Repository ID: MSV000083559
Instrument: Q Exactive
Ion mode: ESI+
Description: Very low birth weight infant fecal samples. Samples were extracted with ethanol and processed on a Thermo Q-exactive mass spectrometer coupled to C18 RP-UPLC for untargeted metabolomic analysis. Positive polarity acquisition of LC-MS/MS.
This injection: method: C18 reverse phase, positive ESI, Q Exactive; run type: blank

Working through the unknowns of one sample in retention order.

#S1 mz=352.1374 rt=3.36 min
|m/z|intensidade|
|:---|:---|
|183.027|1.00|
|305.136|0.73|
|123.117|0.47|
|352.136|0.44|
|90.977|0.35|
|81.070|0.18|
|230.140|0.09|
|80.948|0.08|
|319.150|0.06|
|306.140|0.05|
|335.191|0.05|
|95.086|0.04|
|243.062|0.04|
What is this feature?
Candidate ion formulas, none certain: C21H22NO2S+ 0.15; C15H23NNaO7+ 0.14. Fragments with one fitting formula: 123.117 C9H15+, 81.070 C6H9+.

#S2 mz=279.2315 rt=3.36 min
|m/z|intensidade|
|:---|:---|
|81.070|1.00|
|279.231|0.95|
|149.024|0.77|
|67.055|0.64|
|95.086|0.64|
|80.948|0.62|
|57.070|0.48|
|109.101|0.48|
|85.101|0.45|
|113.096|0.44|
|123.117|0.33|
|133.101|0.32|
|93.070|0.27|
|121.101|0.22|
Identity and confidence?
A weak lead: FA 18:2;O, C18H32O3, [M+H-H2O]+. (p = 0.53).
Peak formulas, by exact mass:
279.231 = C18H31O2+ precursor
133.101 = C10H13+
123.117 = C9H15+
121.101 = C9H13+
113.096 = C7H13O+
109.101 = C8H13+
95.086 = C7H11+
93.070 = C7H9+
85.101 = C6H13+
81.070 = C6H9+
67.055 = C5H7+
57.070 = C4H9+

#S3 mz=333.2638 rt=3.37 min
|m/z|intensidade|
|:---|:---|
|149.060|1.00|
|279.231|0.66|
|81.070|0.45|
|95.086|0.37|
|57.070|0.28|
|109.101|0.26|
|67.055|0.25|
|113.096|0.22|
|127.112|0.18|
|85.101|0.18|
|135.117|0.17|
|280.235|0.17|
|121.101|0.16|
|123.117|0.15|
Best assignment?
The ion is C18H37O5+. (p = 1.00).
Peak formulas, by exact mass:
279.231 = C18H31O2+
135.117 = C10H15+
127.112 = C8H15O+
123.117 = C9H15+
121.101 = C9H13+
113.096 = C7H13O+
109.101 = C8H13+
95.086 = C7H11+
85.101 = C6H13+
81.070 = C6H9+
67.055 = C5H7+
57.070 = C4H9+

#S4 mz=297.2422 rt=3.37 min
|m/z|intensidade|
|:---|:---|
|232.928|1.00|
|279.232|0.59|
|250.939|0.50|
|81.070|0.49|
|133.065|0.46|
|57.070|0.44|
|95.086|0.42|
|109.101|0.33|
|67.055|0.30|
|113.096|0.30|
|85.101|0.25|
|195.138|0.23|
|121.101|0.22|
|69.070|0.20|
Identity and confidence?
The ion is C18H33O3+. (p = 1.00).
Peak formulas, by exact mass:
279.232 = C18H31O2+
195.138 = C12H19O2+
133.065 = C9H9O+
121.101 = C9H13+
113.096 = C7H13O+
109.101 = C8H13+
95.086 = C7H11+
85.101 = C6H13+
81.070 = C6H9+
69.070 = C5H9+
67.055 = C5H7+
57.070 = C4H9+

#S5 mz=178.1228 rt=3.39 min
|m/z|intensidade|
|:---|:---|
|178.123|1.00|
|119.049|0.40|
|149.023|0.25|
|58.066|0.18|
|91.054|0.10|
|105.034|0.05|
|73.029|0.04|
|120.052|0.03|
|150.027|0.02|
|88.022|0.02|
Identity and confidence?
Ion C11H16NO+, likely [M]+ of C11H16NO; structure open. (p = 0.81).
Peak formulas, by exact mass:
178.123 = C11H16NO+ precursor
119.049 = C8H7O+
105.034 = C7H5O+
91.054 = C7H7+
58.066 = C3H8N+
Chance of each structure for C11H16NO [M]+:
trimethyl(phenacyl)azanium, C[N+](C)(C)CC(=O)c1ccccc1: 0.50
other: 0.50

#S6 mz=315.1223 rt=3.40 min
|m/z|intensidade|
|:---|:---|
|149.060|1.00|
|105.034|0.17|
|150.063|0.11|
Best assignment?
[M+H]+ of C18H18O5, probably Diethylene glycol dibenzoate, O=C(OCCOCCOC(=O)c1ccccc1)c1ccccc1. (p = 0.84).
Peak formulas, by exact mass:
149.060 = C9H9O2+ (piece *CCOC(=O)c1ccccc1)
105.034 = C7H5O+ benzoyl
Chance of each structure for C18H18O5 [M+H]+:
Diethylene glycol dibenzoate, O=C(OCCOCCOC(=O)c1ccccc1)c1ccccc1: 0.84
other: 0.16

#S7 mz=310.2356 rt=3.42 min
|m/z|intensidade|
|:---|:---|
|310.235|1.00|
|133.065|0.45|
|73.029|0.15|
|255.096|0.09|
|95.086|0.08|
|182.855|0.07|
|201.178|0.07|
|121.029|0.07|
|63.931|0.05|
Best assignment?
The ion is C16H33NNaO3+. Another ion of the same compound would help confirm this.

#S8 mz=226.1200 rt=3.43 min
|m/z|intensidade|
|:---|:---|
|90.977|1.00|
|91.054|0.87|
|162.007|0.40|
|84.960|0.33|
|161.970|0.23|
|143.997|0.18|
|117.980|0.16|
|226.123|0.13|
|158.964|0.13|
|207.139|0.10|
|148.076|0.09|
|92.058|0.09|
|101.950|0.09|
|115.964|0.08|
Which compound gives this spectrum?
Tentative composition C15H16NO+. Much of the strong signal is not assigned to this ion.

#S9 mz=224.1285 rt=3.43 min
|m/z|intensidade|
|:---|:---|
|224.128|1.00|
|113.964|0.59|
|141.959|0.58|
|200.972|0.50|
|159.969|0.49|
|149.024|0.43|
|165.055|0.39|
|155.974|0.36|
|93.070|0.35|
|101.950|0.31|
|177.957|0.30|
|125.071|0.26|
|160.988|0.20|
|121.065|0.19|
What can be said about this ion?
Tentative composition C12H18NO3+. A better scan would help confirm this. Much of the strong signal is not assigned to this ion.

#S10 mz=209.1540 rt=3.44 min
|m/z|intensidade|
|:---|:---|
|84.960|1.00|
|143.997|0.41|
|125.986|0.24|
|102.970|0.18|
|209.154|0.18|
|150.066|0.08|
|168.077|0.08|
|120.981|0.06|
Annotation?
The ion is C13H21O2+. A better scan would help confirm this. Much of the strong signal is not assigned to this ion.

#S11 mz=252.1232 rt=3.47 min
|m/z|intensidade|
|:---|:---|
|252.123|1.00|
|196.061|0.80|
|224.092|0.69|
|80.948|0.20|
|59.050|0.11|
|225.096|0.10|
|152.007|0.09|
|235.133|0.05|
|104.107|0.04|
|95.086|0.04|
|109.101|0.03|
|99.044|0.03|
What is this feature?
Tentatively CCOC(=O)c1cc(C(=O)OCC)c(C)nc1C (C13H17NO4, [M+H]+). (p = 0.70).
Peak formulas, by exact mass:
252.123 = C13H18NO4+ precursor
224.092 = C11H14NO4+
196.061 = C9H10NO4+
109.101 = C8H13+
104.107 = C5H14NO+
99.044 = C5H7O2+
95.086 = C7H11+
59.050 = C3H7O+
Chance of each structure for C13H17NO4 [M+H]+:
CCOC(=O)c1cc(C(=O)OCC)c(C)nc1C: 0.70
diethyl 2-ethylpyridine-3,5-dicarboxylate, CCOC(=O)c1cnc(CC)c(C(=O)OCC)c1: 0.08
other: 0.22

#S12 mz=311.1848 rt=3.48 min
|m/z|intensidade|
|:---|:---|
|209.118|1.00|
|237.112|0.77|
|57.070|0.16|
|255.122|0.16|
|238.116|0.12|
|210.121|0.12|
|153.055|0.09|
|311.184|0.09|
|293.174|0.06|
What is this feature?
Ion C17H27O5+, likely [M+H]+ of C17H26O5; structure open. (p = 0.82).
Peak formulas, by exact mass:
311.184 = C17H27O5+ precursor
293.174 = C17H25O4+
255.122 = C13H19O5+
237.112 = C13H17O4+
209.118 = C12H17O3+
153.055 = C8H9O3+
57.070 = C4H9+

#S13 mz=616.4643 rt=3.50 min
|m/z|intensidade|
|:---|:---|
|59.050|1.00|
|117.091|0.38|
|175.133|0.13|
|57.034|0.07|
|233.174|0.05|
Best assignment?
[M+NH4]+ of C30H62O11, probably PPG (10), CC(O)COC(C)COC(C)COC(C)COC(C)COC(C)COC(C)COC(C)COC(C)COC(C)CO. Likely class: Organooxygen compounds. (p = 0.81).
Peak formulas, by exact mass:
233.174 = C12H25O4+
175.133 = C9H19O3+
117.091 = C6H13O2+
59.050 = C3H7O+
57.034 = C3H5O+
Chance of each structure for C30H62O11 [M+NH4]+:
PPG (10), CC(O)COC(C)COC(C)COC(C)COC(C)COC(C)COC(C)COC(C)COC(C)COC(C)CO: 0.81
CC(O)COC(C)COC(C)COC(C)COC(C)COCC(C)OCC(C)OCC(C)OCC(C)OCC(C)O: 0.06
other: 0.13

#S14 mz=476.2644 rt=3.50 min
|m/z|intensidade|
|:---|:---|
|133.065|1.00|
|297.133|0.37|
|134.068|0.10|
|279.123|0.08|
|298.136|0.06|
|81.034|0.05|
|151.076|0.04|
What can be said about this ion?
Tentative composition C26H38NO7+. (p = 0.52).
Peak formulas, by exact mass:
297.133 = C15H21O6+
279.123 = C15H19O5+
151.076 = C9H11O2+
133.065 = C9H9O+
81.034 = C5H5O+

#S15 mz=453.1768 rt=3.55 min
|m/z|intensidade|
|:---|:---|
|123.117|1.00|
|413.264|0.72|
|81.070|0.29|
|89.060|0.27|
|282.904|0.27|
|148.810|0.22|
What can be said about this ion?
Fragments with one fitting formula: 123.117 C9H15+, 89.060 C4H9O2+, 81.070 C6H9+.

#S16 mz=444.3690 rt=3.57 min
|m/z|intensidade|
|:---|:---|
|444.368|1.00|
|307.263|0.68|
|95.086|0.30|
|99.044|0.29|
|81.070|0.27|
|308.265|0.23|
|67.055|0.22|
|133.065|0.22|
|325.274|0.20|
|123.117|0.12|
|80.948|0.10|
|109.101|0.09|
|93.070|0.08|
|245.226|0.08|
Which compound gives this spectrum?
Tentative composition C25H50NO5+. A better scan would help confirm this. (p = 0.70).
Peak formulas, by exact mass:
444.368 = C25H50NO5+ precursor
325.274 = C20H37O3+
133.065 = C9H9O+
123.117 = C9H15+
109.101 = C8H13+
99.044 = C5H7O2+
95.086 = C7H11+
93.070 = C7H9+
81.070 = C6H9+
67.055 = C5H7+

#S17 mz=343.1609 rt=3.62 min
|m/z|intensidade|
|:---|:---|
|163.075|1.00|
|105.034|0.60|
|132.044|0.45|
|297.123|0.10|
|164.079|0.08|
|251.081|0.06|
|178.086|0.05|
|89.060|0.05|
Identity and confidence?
Candidate ion formulas, none certain: C14H23N4O6+ 0.17.

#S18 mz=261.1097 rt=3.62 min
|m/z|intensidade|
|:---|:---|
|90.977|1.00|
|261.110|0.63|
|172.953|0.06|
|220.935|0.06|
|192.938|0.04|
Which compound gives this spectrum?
Likely inorganic or metal-containing ion. (p = 0.80)

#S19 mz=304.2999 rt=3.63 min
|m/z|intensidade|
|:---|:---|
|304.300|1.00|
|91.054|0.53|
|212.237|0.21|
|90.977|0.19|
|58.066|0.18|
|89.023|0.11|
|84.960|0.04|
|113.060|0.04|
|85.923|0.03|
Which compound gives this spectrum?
Tentatively Benzododecinium, CCCCCCCCCCCC[N+](C)(C)Cc1ccccc1 or a related isomer (C21H38N, [M]+). Likely class: Benzene and substituted derivatives. (p = 0.53).
Peak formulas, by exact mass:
304.300 = C21H38N+ precursor
212.237 = C14H30N+
91.054 = C7H7+
58.066 = C3H8N+
Chance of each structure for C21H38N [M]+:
Benzododecinium, CCCCCCCCCCCC[N+](C)(C)Cc1ccccc1: 0.53
other: 0.47

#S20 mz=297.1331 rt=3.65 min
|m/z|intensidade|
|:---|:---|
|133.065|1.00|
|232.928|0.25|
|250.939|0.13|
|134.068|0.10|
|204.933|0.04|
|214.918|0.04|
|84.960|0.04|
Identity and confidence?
Ion C15H21O6+, likely [M+H]+ of C15H20O6; structure open. (p = 0.86).
Peak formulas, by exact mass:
133.065 = C9H9O+

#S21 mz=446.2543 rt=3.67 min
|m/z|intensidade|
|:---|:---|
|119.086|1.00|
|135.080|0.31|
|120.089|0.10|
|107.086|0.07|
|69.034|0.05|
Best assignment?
Ion C25H36NO6+, likely [M+NH4]+ of C25H32O6; structure open. (p = 0.90).
Peak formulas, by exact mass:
135.080 = C9H11O+
119.086 = C9H11+
107.086 = C8H11+
69.034 = C4H5O+
Chance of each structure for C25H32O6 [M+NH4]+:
Cc1ccc(C2OC(C(O)CO)C3OC(c4ccc(C)c(C)c4)OC(C)C3O2)cc1C: 0.13
Cc1ccc(C2OC3COC(c4ccc(C(C)C)cc4)OC3C(C(O)CO)O2)cc1C: 0.09
Cc1ccc(C2OCC3OC(c4ccc(C(C)C)cc4)OC(C(O)CO)C3O2)cc1C: 0.05
other: 0.73

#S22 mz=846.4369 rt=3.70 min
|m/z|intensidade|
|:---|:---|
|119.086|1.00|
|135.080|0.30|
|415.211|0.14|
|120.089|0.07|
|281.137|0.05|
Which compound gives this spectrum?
Fragments with one fitting formula: 135.080 C9H11O+, 119.086 C9H11+.

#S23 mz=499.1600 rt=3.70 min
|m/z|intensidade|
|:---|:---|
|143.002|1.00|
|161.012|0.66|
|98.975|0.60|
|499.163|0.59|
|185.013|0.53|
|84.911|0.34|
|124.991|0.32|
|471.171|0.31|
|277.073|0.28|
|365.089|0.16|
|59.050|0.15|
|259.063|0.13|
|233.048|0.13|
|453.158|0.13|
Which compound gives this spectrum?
Fragments with one fitting formula: 59.050 C3H7O+.

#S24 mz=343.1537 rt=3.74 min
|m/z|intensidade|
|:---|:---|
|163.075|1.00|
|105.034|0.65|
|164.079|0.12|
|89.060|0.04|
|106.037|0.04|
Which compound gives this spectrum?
Tentatively Di(propylene glycol) dibenzoate, CC(COCC(C)OC(=O)c1ccccc1)OC(=O)c1ccccc1 (C20H22O5, [M+H]+). Likely class: Benzene and substituted derivatives. (p = 0.61).
Peak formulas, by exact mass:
163.075 = C10H11O2+
105.034 = C7H5O+
Chance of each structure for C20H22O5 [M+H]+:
Di(propylene glycol) dibenzoate, CC(COCC(C)OC(=O)c1ccccc1)OC(=O)c1ccccc1: 0.61
2-(2-benzoyloxypropoxy)propyl benzoate, CC(COC(=O)c1ccccc1)OCC(C)OC(=O)c1ccccc1: 0.11
3-(3-benzoyloxypropoxy)propyl benzoate, O=C(OCCCOCCCOC(=O)c1ccccc1)c1ccccc1: 0.10
2-(1-benzoyloxypropan-2-yloxy)propyl benzoate, CC(COC(=O)c1ccccc1)OC(C)COC(=O)c1ccccc1: 0.09
other: 0.09

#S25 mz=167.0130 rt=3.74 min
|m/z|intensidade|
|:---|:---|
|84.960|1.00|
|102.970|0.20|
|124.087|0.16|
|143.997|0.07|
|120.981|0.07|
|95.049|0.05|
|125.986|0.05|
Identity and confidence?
Probably not a sample metabolite as such: calcium adduct ion, CaC5H7N2O2+. (p = 0.89)

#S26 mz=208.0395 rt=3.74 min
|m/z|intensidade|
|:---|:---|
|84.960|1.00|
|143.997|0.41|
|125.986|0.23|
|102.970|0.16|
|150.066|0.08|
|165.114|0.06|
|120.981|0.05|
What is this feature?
Probably not a sample metabolite as such: calcium adduct ion, CaC7H10N3O2+. (p = 0.80)

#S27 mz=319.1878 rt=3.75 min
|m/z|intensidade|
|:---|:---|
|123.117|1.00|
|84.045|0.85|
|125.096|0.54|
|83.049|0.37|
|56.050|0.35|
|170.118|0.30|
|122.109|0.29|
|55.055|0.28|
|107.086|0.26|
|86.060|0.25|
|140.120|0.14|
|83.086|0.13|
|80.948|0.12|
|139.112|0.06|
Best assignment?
Tentative composition C14H27N2O6+. Another ion of the same compound would help confirm this. (p = 0.52).
Peak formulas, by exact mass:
170.118 = C9H16NO2+
139.112 = C9H15O+
125.096 = C8H13O+
123.117 = C9H15+
107.086 = C8H11+
86.060 = C4H8NO+
84.045 = C4H6NO+
83.086 = C6H11+
83.049 = C5H7O+
56.050 = C3H6N+
55.055 = C4H7+

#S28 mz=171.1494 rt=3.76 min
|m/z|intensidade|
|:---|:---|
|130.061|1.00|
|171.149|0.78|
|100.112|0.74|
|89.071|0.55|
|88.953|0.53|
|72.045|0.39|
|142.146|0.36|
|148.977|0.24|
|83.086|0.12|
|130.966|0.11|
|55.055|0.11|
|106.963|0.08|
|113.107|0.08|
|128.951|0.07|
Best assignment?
Ion C9H19N2O+, likely [M+H]+ of C9H18N2O; structure open. (p = 0.80).
Peak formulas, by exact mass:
171.149 = C9H19N2O+ precursor
113.107 = C6H13N2+
100.112 = C6H14N+
89.071 = C3H9N2O+
83.086 = C6H11+
72.045 = C3H6NO+
55.055 = C4H7+
Chance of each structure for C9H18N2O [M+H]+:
2-amino-N-cyclohexylpropanamide, CC(N)C(=O)NC1CCCCC1: 0.25
1-Cyclohexyl-3-ethylurea, CCNC(=O)NC1CCCCC1: 0.12
other: 0.63

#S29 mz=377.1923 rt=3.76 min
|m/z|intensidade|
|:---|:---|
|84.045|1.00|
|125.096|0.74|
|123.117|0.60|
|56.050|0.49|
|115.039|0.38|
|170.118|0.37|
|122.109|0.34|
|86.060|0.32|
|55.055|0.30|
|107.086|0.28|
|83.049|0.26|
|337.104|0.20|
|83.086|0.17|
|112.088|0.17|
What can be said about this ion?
Candidate ion formulas, none certain: C16H29N2O8+ 0.41. Fragments with one fitting formula: 170.118 C9H16NO2+, 125.096 C8H13O+, 123.117 C9H15+, 115.039 C5H7O3+, 107.086 C8H11+, 86.060 C4H8NO+, 84.045 C4H6NO+, 83.086 C6H11+, 83.049 C5H7O+, 56.050 C3H6N+, 55.055 C4H7+.
